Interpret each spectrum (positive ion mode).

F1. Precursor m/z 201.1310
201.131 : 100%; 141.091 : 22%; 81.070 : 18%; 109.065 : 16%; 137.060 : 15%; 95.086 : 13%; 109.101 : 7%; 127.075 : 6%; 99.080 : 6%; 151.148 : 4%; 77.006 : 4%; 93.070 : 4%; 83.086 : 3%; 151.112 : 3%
Fragments with one fitting formula: 151.148 C11H19+, 109.101 C8H13+, 99.080 C6H11O+, 95.086 C7H11+, 83.086 C6H11+, 81.070 C6H9+. Formula: undetermined. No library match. RT = 7.4 min

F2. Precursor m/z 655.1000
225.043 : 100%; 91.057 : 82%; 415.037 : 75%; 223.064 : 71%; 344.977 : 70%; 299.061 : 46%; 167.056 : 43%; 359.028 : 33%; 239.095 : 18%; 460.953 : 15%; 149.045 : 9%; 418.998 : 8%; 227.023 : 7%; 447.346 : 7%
Reads as siloxane background ion. (p = 0.95). RT = 11.4 min

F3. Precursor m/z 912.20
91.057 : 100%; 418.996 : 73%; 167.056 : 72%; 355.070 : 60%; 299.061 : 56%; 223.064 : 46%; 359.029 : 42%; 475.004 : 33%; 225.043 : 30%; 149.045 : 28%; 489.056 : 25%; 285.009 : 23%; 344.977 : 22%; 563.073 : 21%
Reads as siloxane background ion. (p = 0.95). RT = 12.1 min

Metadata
Source given for the study: environmental samples
Instrument: Q Exactive
This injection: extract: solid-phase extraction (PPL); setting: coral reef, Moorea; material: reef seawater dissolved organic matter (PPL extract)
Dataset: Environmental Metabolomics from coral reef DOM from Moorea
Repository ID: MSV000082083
